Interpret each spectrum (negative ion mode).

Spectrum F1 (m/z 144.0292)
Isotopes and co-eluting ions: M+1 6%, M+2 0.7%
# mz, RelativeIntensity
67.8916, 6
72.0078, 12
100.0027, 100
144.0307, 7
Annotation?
C5H6NO4-; most likely C5H7NO4 as [M-H]-. No structure assigned. This scan alone may not settle the call. Retention time: 387 s. Energy setting: 30.
Peak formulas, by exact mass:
  72.0078: C2H2NO2- (loss of C3H4O2)
  100.0027: C3H2NO3- (loss of C2H4O)

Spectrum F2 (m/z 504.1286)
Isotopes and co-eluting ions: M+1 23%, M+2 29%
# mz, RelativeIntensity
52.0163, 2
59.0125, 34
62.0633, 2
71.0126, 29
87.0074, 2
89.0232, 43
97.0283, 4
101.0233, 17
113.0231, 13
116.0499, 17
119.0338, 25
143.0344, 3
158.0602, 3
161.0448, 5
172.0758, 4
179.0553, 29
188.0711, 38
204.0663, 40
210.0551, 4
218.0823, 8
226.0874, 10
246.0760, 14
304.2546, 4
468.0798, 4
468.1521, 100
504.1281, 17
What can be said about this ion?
C21H27ClNO11-; most likely C21H27NO11 as [M+Cl]-. No structure assigned. Retention time: 381 s. Energy setting: 30.
Peak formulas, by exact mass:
  59.0125: C2H3O2-
  71.0126: C3H3O2-
  89.0232: C3H5O3-
  101.0233: C4H5O3-
  113.0231: C5H5O3-
  116.0499: C8H6N-
  119.0338: C4H7O4-
  161.0448: C6H9O5-
  172.0758: C11H10NO-
  179.0553: C6H11O6-
  188.0711: C11H10NO2-
  204.0663: C11H10NO3-
  210.0551: C13H8NO2-
  218.0823: C12H12NO3-
  226.0874: C14H12NO2-
  246.0760: C13H12NO4-
  504.1281: precursor
Structure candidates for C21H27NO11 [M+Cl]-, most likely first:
  O=C1OC(C(CO)OC2OC(CO)C(O)C(O)C2O)C(O)C1(O)Cc1c[nH]c2ccccc12, p=21%
  O=C1OC(C(O)CO)C(OC2OC(CO)C(O)C(O)C2O)C1(O)Cc1c[nH]c2ccccc12 (in silico), p=3%
  other, p=76%

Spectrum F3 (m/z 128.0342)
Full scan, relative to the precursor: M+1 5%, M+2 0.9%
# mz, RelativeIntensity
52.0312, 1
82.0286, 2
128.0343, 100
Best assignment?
Ion formula C5H6NO3-; adduct and structure open. Class: Carboxylic acids and derivatives. This scan alone may not settle the call. Retention time: 386 s. Energy setting: 30.
Peak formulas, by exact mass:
  82.0286: C4H4NO- (loss of CH2O2)
  128.0343: precursor

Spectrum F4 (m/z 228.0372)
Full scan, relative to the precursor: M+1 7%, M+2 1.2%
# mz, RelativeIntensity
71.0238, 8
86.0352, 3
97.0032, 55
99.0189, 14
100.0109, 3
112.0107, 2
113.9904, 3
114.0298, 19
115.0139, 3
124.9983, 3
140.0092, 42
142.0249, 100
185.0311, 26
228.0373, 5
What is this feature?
Ion formula probably C6H6N5O5-. Retention time: 385 s. Energy setting: 30.
Peak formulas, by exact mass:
  71.0238: C2H3N2O- (loss of C4H3N3O4)
  97.0032: C3HN2O2- (loss of C3H5N3O3)
  99.0189: C3H3N2O2- (loss of C3H3N3O3)
  114.0298: C3H4N3O2- (loss of C3H2N2O3)
  140.0092: C4H2N3O3- (loss of C2H4N2O2)
  142.0249: C4H4N3O3- (loss of C2H2N2O2)
  185.0311: C5H5N4O4- (loss of HNCO)
  228.0373: precursor

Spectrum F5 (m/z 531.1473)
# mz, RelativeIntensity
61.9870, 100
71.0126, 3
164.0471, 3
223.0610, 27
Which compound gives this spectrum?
Formula candidates: C21H27N2O14-, score 0.11. The spectrum may be mixed. Retention time: 380 s. Energy setting: 30.

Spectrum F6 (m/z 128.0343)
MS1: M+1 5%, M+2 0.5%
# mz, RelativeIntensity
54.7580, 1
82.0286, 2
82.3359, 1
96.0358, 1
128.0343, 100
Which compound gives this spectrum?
Ion formula C5H6NO3-; adduct and structure open. This scan alone may not settle the call. Retention time: 382 s. Energy setting: 30.

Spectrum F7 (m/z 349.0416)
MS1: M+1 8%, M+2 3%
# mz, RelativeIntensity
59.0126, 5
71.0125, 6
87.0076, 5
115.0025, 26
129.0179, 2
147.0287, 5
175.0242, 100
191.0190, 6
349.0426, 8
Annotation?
Ion formula probably C12H13O12-. Retention time: 378 s. Energy setting: 30.
Peak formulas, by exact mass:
  59.0126: C2H3O2-
  71.0125: C3H3O2-
  87.0076: C3H3O3-
  115.0025: C4H3O4-
  147.0287: C5H7O5-
  175.0242: C6H7O6- (loss of C6H6O6)
  191.0190: C6H7O7- (loss of C6H6O5)
Structure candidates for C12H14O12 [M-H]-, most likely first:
  O=C(O)CC(O)(CC(=O)OC1=C(O)C(=O)OC1C(O)CO)C(=O)O, p=17%
  O=C1OC(C(O)CO)C(O)=C1OC(=O)C(O)C1OC(=O)C(O)C1O (in silico), p=3%
  other, p=80%

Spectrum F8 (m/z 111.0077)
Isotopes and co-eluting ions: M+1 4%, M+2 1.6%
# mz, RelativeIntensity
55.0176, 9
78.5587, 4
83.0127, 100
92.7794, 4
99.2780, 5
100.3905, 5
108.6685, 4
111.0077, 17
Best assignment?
C5H3O3-; most likely C5H4O3 as [M-H]-. No structure assigned. This scan alone may not settle the call. Retention time: 380 s. Energy setting: 30.
Peak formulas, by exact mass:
  55.0176: C3H3O- (loss of C2O2)
  83.0127: C4H3O2- (loss of CO)
  111.0077: precursor

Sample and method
Organism or sample type: Arabidopsis thaliana
Instrument: Thermo Q Exactive HF hybrid Orbitrap
Method: HILIC amide, negative mode
Material: plant tissue
Title: Arabidopsis Nit1 knockout metabolomics
Accession: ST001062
